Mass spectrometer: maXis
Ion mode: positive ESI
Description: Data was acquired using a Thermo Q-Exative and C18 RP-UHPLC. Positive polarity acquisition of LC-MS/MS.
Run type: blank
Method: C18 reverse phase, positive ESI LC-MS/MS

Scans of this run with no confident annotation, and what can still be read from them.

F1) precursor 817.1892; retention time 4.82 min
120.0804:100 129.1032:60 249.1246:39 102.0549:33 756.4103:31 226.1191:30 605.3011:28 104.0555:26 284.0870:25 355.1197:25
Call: Fragments with one fitting formula: 129.1032 C6H13N2O+, 120.0804 C8H10N+, 102.0549 C4H8NO2+. Formula: undetermined. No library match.

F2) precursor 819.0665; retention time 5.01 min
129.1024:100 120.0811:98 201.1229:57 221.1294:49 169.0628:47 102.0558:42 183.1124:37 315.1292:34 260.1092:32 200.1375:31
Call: Fragments with one fitting formula: 129.1024 C6H13N2O+, 120.0811 C8H10N+, 102.0558 C4H8NO2+. Formula: undetermined. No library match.

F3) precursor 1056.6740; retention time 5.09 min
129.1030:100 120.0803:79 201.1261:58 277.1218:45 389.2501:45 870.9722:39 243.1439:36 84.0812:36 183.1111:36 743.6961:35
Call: Fragments with one fitting formula: 129.1030 C6H13N2O+, 120.0803 C8H10N+, 84.0812 C5H10N+. Formula: undetermined. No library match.

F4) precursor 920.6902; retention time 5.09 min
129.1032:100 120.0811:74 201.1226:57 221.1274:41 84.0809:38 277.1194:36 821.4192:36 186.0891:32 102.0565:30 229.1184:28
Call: Fragments with one fitting formula: 129.1032 C6H13N2O+, 120.0811 C8H10N+, 84.0809 C5H10N+. Formula: undetermined. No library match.

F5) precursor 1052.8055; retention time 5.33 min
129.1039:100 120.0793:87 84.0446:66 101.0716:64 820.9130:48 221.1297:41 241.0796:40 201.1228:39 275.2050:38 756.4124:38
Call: Fragments with one fitting formula: 101.0716 C4H9N2O+, 84.0446 C4H6NO+. Formula: undetermined. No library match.

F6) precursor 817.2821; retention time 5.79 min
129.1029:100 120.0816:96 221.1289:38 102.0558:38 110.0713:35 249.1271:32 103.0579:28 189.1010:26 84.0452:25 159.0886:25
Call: Fragments with one fitting formula: 129.1029 C6H13N2O+, 120.0816 C8H10N+, 110.0713 C5H8N3+, 102.0558 C4H8NO2+, 84.0452 C4H6NO+. Formula: undetermined. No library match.

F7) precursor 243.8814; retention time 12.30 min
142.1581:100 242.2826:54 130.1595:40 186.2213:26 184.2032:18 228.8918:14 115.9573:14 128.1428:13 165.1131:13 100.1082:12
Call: Formula: undetermined. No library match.
